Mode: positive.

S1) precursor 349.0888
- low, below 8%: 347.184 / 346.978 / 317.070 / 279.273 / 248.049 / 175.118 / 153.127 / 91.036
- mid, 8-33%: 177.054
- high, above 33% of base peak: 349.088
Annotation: Ion formula C15H18NaO8+; adduct and structure open. This ion alone may not settle the call. Eluted at 96 s.

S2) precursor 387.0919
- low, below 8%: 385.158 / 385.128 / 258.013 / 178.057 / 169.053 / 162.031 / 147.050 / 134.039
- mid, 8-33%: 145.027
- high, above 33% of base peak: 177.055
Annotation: Likely formula C16H18O11 ([M+H]+, ion C16H19O11+). This scan alone may not settle the call. Estimated probability 0.92. Eluted at 96 s.
Ranked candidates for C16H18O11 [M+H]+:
  O-Feruloylgalactaric acid, COc1cc(C=CC(=O)OC(C(=O)O)C(O)C(O)C(O)C(=O)O)ccc1O: 0.26
  none of these: 0.74
Peaks:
  145.027: C9H5O2+
  177.055: C10H9O3+

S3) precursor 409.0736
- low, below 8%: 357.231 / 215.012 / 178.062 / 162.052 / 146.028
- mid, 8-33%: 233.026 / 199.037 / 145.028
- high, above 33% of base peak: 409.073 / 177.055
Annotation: Likely O-Feruloylgalactaric acid, COc1cc(C=CC(=O)OC(C(=O)O)C(O)C(O)C(O)C(=O)O)ccc1O (C16H18O11, [M+Na]+). Class: Organooxygen compounds. Estimated probability 0.81. Eluted at 103 s.
Ranked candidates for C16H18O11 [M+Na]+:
  O-Feruloylgalactaric acid, COc1cc(C=CC(=O)OC(C(=O)O)C(O)C(O)C(O)C(=O)O)ccc1O: 0.81
  none of these: 0.19
Peaks:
  145.028: C9H5O2+
  177.055: C10H9O3+ feruloyl acylium
  233.026: C6H10NaO8+ loss of C10H8O3
  409.073: C16H18NaO11+ (precursor)

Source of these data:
Source: Citrus sinensis
MS platform: maXis 4G
Preparation in this study: Ethanol extraction of leaf, budwood and root tissue; LC-MS/MS on a Bruker maXis 4G qTOF; ethanol blanks run on plates.
Sample metadata: disease rating: 3; health: Sick; strain: Hamlin scion; setting: orchard grove; extract: ethanol; genotype: rootstock Swingle; material: Budwood
Dataset: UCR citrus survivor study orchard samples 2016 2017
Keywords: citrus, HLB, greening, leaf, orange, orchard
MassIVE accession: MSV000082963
